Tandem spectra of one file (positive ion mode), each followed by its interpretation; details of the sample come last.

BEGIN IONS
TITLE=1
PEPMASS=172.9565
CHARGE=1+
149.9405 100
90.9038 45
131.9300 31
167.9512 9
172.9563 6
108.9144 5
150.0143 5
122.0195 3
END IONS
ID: Likely inorganic or metal-containing ion. Estimated probability 0.80. Eluted at 3.2 min.

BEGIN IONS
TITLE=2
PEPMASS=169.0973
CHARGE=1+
169.0972 100 C8H13N2O2+ precursor
70.0658 76 C4H8N+ loss of C4H5NO2
127.0504 43 C5H7N2O2+ loss of C3H6
113.1076 26 C6H13N2+ loss of C2O2
98.0605 25 C5H8NO+ loss of C3H5NO
141.1022 25 C7H13N2O+ loss of CO
124.1124 14
72.0814 12 C4H10N+ loss of C4H3NO2
57.0454 9 C2H5N2+
56.0501 9 C3H6N+
END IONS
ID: [M+H]+ of C8H12N2O2; best candidate, uncertain: Cyclo(-Ala-Pro), CC1N=C(O)C2CCCN2C1=O. Estimated probability 0.62. Eluted at 2.0 min.
Structure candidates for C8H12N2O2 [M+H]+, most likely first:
Cyclo(-Ala-Pro), CC1N=C(O)C2CCCN2C1=O: 62%
3-methyl-6-propan-2-ylidenepiperazine-2,5-dione, CC(C)=C1NC(=O)C(C)NC1=O: 3%
something else: 35%

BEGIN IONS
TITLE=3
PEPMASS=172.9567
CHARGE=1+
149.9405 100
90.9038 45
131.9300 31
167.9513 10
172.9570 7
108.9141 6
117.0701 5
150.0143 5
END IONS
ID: Likely inorganic or metal-containing ion. Estimated probability 0.80. Eluted at 2.8 min.

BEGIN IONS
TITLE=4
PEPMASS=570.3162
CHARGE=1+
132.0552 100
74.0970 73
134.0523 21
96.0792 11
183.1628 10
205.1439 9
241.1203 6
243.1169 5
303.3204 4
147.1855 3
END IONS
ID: By mass alone: 74.0970 C4H12N+. Ranked ion formulas (unconfirmed): C27H50NNaO8P+ 0.18. Eluted at 3.3 min.

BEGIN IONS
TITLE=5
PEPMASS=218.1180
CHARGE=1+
147.0443 100 C9H7O2+ loss of C4H9N
218.1178 88 C13H16NO2+ precursor
98.0607 13 C5H8NO+
212.9512 11
194.9418 11
72.0815 9 C4H10N+
166.9460 7
184.9565 6
119.0496 5 C8H7O+ loss of C5H9NO
70.0658 3
END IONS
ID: [M+H]+ of C13H15NO2; best candidate, uncertain: 3-(4-hydroxyphenyl)-1-pyrrolidin-1-ylprop-2-en-1-one, O=C(C=Cc1ccc(O)cc1)N1CCCC1. Class: Cinnamic acids and derivatives. Estimated probability 0.64. Eluted at 2.5 min.
Structure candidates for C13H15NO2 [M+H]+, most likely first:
3-(4-hydroxyphenyl)-1-pyrrolidin-1-ylprop-2-en-1-one, O=C(C=Cc1ccc(O)cc1)N1CCCC1: 64%
something else: 36%

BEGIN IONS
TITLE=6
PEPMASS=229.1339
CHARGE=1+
229.1337 100 C14H17N2O+ precursor
151.0867 63 C8H11N2O+ loss of C6H6
181.0975 41
123.0921 21 C7H11N2+
70.0656 12 C4H8N+
211.1224 9 C14H15N2+ loss of H2O
201.0662 7
130.0649 6 C9H8N+ loss of C5H9NO
153.1030 6 C8H13N2O+ loss of C6H4
169.1187 4
END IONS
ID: Tentative composition C14H17N2O+. A better scan would help confirm this. Estimated probability 0.81. Eluted at 3.0 min.

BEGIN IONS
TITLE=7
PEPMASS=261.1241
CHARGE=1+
120.0811 100 C8H10N+
136.0759 95 C8H10NO+
70.0658 89 C4H8N+
244.1117 55
261.1227 43 C14H17N2O3+ precursor
188.1435 33
86.0970 33 C5H12N+
107.0496 28 C7H7O+
98.0607 26 C5H8NO+
155.0816 18 C7H11N2O2+
END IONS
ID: Likely cyclo(tyrosyl-prolyl), O=C1NC(Cc2ccc(O)cc2)C(=O)N2CCCC12 or a close isomer (C14H16N2O3, [M+H]+). Class: Carboxylic acids and derivatives. Estimated probability 0.88. Eluted at 2.7 min.
Structure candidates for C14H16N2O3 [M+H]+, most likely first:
cyclo(tyrosyl-prolyl), O=C1NC(Cc2ccc(O)cc2)C(=O)N2CCCC12: 88%
O=C1NC2CCCN(C2=O)C1Cc1ccc(O)cc1: 6%
something else: 6%

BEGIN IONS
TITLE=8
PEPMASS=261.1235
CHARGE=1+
136.0758 100 C8H10NO+
70.0658 94 C4H8N+
120.0810 45 C8H10N+
261.1246 40 C14H17N2O3+ precursor
107.0496 32 C7H7O+
98.0605 29 C5H8NO+
155.0818 19 C7H11N2O2+
105.0702 14 C8H9+
86.0969 13 C5H12N+
188.1430 9
END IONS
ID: Likely cyclo(tyrosyl-prolyl), O=C1NC(Cc2ccc(O)cc2)C(=O)N2CCCC12 or a close isomer (C14H16N2O3, [M+H]+). Class: Carboxylic acids and derivatives. Estimated probability 0.89. Eluted at 2.8 min.
Structure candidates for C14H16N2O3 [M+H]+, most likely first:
cyclo(tyrosyl-prolyl), O=C1NC(Cc2ccc(O)cc2)C(=O)N2CCCC12: 89%
O=C1NC2CCCN(C2=O)C1Cc1ccc(O)cc1: 6%
something else: 5%

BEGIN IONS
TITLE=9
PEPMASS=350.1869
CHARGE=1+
74.0971 100 C4H12N+
132.0554 47 C7H6N3+
130.0645 14 C9H8N+
96.0786 13
70.0657 8 C4H8N+
304.1081 8
309.1223 7
191.1182 6 C11H15N2O+
175.0863 6 C10H11N2O+
61.0430 5
END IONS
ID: Tentative composition C21H24N3O2+. This ion alone may not settle the call. Estimated probability 0.72. Eluted at 3.1 min.

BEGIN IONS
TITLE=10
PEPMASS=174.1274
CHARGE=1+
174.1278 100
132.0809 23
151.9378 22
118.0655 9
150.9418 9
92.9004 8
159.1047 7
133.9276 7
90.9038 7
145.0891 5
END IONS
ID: [M+H]+ of C12H15N, probably 2,2,4-Trimethyl-1,2-dihydroquinoline, CC1=CC(C)(C)Nc2ccccc21. Eluted at 2.5 min.

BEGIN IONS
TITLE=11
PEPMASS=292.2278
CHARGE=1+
74.0971 100 C4H12N+
292.2319 26
274.2165 15 C18H28NO+ loss of H2O
264.1127 11
57.0706 5 C4H9+
185.0704 3
236.1404 3
262.8613 3
91.0548 3
100.0210 2
END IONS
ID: Tentative composition C18H30NO2+. Estimated probability 0.77. Eluted at 3.2 min.

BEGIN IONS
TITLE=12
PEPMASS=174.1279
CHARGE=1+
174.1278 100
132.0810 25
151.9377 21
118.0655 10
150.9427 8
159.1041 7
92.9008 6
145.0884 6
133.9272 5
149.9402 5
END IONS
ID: [M+H]+ of C12H15N, probably 2,2,4-Trimethyl-1,2-dihydroquinoline, CC1=CC(C)(C)Nc2ccccc21. Eluted at 3.1 min.

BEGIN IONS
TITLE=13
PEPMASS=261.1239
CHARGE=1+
136.0759 100 C8H10NO+
70.0658 95 C4H8N+
120.0811 46 C8H10N+
261.1237 34 C14H17N2O3+ precursor
107.0496 28 C7H7O+
86.0970 26 C5H12N+
144.0809 24 C10H10N+
98.0607 22 C5H8NO+
155.0818 16 C7H11N2O2+
215.1176 8 C13H15N2O+ loss of CH2O2
END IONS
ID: Likely cyclo(tyrosyl-prolyl), O=C1NC(Cc2ccc(O)cc2)C(=O)N2CCCC12 or a close isomer (C14H16N2O3, [M+H]+). Class: Carboxylic acids and derivatives. Estimated probability 0.88. Eluted at 2.4 min.
Structure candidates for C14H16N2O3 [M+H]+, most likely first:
cyclo(tyrosyl-prolyl), O=C1NC(Cc2ccc(O)cc2)C(=O)N2CCCC12: 88%
O=C1NC2CCCN(C2=O)C1Cc1ccc(O)cc1: 6%
something else: 6%

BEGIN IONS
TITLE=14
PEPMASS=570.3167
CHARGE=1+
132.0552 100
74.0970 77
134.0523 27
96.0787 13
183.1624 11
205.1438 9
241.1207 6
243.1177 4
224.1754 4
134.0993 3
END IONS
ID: By mass alone: 74.0970 C4H12N+. Ranked ion formulas (unconfirmed): C27H50NNaO8P+ 0.33. Eluted at 1.9 min.

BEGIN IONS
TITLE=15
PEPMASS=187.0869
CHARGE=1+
187.0867 100 C11H11N2O+ precursor
118.0655 17 C8H8N+ loss of C3H3NO
91.0548 7 C7H7+ loss of C4H4N2O
146.0961 2
55.9349 2
159.0911 2 C10H11N2+ loss of CO
88.0219 2
160.1121 2
172.0998 1
181.9499 1
END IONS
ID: Tentative composition C11H11N2O+. Estimated probability 0.81. Eluted at 2.5 min.
Structure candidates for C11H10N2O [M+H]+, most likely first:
4-benzylidene-2-methyl-1H-imidazol-5-one, CC1=NC(=Cc2ccccc2)C(=O)N1: 19%
something else: 81%

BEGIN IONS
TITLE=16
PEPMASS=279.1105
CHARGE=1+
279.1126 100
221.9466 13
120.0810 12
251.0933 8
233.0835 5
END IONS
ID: Ion formula C15H16N2NaO2+; adduct and structure open. This ion alone may not settle the call. Eluted at 2.5 min.

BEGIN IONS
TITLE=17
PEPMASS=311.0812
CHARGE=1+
223.0866 100
156.0768 94 C6H10N3O2+
156.0115 52 C6H6NO2S+
311.0802 51 C12H15N4O4S+ precursor
110.0715 40 C5H8N3+
108.0448 29 C6H6NO+
111.0753 18
157.0807 17
245.1033 15 C12H13N4O2+ loss of H2O2S
218.0234 9 C6H8N3O4S+ loss of C6H7N
END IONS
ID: Ion formula C12H15N4O4S+; adduct and structure open. Class: Benzene and substituted derivatives. Estimated probability 1.00. Eluted at 3.0 min.

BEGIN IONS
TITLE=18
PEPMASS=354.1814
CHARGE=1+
209.1284 100 C11H17N2O2+
259.0544 54
74.0972 35 C4H12N+
181.1330 32 C10H17N2O+
153.1388 24 C9H17N2+
130.0653 20 C9H8N+
237.1237 17 C12H17N2O3+
308.1771 14 C19H22N3O+ loss of CH2O2
209.1075 14 C14H13N2+
134.0523 13
END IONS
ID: Ion C20H24N3O3+, likely [M+H]+ of C20H23N3O3; structure open. Estimated probability 0.74. Eluted at 3.1 min.

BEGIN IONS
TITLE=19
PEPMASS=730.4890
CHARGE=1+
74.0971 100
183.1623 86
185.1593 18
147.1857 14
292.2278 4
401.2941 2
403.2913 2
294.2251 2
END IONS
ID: By mass alone: 74.0971 C4H12N+. Ranked ion formulas (unconfirmed): C42H68NO9+ 0.50. Eluted at 2.7 min.

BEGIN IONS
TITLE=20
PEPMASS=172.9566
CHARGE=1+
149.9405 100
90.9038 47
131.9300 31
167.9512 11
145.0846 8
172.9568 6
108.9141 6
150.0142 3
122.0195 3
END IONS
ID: Likely inorganic or metal-containing ion. Estimated probability 0.80. Eluted at 2.9 min.

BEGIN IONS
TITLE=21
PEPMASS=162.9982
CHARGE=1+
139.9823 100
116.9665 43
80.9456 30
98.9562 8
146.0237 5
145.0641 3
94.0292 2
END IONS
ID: Likely inorganic or metal-containing ion. Estimated probability 0.80. Eluted at 2.9 min.

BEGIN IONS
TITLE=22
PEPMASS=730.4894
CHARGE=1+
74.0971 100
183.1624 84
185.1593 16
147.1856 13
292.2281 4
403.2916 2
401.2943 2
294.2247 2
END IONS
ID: Ranked ion formulas (unconfirmed): C42H68NO9+ 0.52. If right, neutral C42H67NO9, [M+H]+. Assuming C42H68NO9+: main product ions: 292.2281 C18H30NO2+, 74.0971 C4H12N+. Eluted at 3.2 min.

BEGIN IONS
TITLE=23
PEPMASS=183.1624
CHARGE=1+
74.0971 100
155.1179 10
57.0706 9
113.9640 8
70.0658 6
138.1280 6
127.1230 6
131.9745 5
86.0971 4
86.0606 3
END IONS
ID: By mass alone: 138.1280 C9H16N+, 127.1230 C7H15N2+. Eluted at 2.1 min.

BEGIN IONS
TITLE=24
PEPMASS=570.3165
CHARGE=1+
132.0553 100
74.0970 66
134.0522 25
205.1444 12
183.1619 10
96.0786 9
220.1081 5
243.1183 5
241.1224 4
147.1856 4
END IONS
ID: By mass alone: 74.0970 C4H12N+. Ranked ion formulas (unconfirmed): C27H50NNaO8P+ 0.17. Eluted at 2.9 min.

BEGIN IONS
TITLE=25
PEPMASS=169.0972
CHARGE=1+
169.0969 100 C8H13N2O2+ precursor
70.0658 91 C4H8N+ loss of C4H5NO2
98.0605 32 C5H8NO+ loss of C3H5NO
113.1076 29 C6H13N2+ loss of C2O2
141.1023 26 C7H13N2O+ loss of CO
124.1123 15
72.0814 14 C4H10N+ loss of C4H3NO2
57.0453 12 C2H5N2+
72.0451 9 C3H6NO+ loss of C5H7NO
99.0558 9 C4H7N2O+ loss of C4H6O
END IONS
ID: [M+H]+ of C8H12N2O2; best candidate, uncertain: Cyclo(-Ala-Pro), CC1N=C(O)C2CCCN2C1=O. Estimated probability 0.64. Eluted at 1.9 min.
Structure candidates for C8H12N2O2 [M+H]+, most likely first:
Cyclo(-Ala-Pro), CC1N=C(O)C2CCCN2C1=O: 64%
3-methyl-6-propan-2-ylidenepiperazine-2,5-dione, CC(C)=C1NC(=O)C(C)NC1=O: 3%
something else: 33%

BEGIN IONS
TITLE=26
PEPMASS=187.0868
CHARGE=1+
170.0602 100 C11H8NO+ loss of NH3
187.0867 21 C11H11N2O+ precursor
142.0654 5 C10H8N+ loss of CH3NO
118.0657 3
146.0600 3
END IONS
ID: [M+H]+ of C11H10N2O, probably 3-(1H-indol-3-yl)prop-2-enamide, NC(=O)C=Cc1c[nH]c2ccccc12. Class: Indoles and derivatives. Estimated probability 0.72. Eluted at 2.1 min.
Structure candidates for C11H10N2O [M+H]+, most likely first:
3-(1H-indol-3-yl)prop-2-enamide, NC(=O)C=Cc1c[nH]c2ccccc12: 72%
4-(1H-indol-3-yl)azetidin-2-one, O=C1CC(c2c[nH]c3ccccc23)N1: 4%
something else: 24%

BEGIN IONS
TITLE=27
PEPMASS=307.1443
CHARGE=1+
244.1121 100 C18H14N+ loss of CH5NO2
290.1175 37 C19H16NO2+ loss of NH3
230.0967 25 C17H12N+ loss of C2H7NO2
234.1277 16 C17H16N+ loss of C2H3NO2
188.0707 8 C11H10NO2+
130.0653 8 C9H8N+ indolylmethyl (quinolinium)
272.1067 6 C19H14NO+ loss of H2O + NH3
144.0808 5 C10H10N+
146.0600 5 C9H8NO+
231.1041 3
END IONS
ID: [M+H]+ of C19H18N2O2, probably O=C(O)C1Cc2c([nH]c3ccccc23)C(Cc2ccccc2)N1. Estimated probability 0.70. Eluted at 2.4 min.
Structure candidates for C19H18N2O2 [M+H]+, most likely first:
O=C(O)C1Cc2c([nH]c3ccccc23)C(Cc2ccccc2)N1: 70%
something else: 30%

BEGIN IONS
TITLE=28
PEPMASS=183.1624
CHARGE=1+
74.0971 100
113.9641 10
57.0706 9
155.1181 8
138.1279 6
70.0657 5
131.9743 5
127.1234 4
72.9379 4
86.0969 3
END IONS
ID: By mass alone: 138.1279 C9H16N+, 70.0657 C4H8N+. Eluted at 2.3 min.

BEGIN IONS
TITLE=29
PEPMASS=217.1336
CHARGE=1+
172.1120 100 C12H14N+ loss of CH3NO
70.0658 83 C4H8N+
217.1335 37 C13H17N2O+ precursor
120.0810 27 C8H10N+ loss of C5H7NO
199.0867 11
105.0703 11 C8H9+
148.0757 8 C9H10NO+ loss of C4H7N
189.1387 5 C12H17N2+ loss of CO
82.0657 4 C5H8N+
106.0654 4
END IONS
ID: Ion C13H17N2O+, likely [M+H]+ of C13H16N2O; structure open. Estimated probability 0.76. Eluted at 1.8 min.

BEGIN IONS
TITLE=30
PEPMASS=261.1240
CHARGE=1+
136.0758 100 C8H10NO+
70.0658 100 C4H8N+
261.1245 54 C14H17N2O3+ precursor
107.0496 29 C7H7O+
98.0606 28 C5H8NO+
120.0810 24 C8H10N+
155.0817 20 C7H11N2O2+
158.0601 17 C10H8NO+
215.1180 15 C13H15N2O+ loss of CH2O2
187.1235 9 C12H15N2+ loss of C2H2O3
END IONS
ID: Likely cyclo(tyrosyl-prolyl), O=C1NC(Cc2ccc(O)cc2)C(=O)N2CCCC12 or a close isomer (C14H16N2O3, [M+H]+). Class: Carboxylic acids and derivatives. Estimated probability 0.85. Eluted at 2.0 min.
Structure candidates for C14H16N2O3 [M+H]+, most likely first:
cyclo(tyrosyl-prolyl), O=C1NC(Cc2ccc(O)cc2)C(=O)N2CCCC12: 85%
something else: 15%

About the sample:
Species: Bacillus subtilis
Treatment: sulfadimethoxine
Project: ChemProp2-Xenobiotic Metabolism
Repository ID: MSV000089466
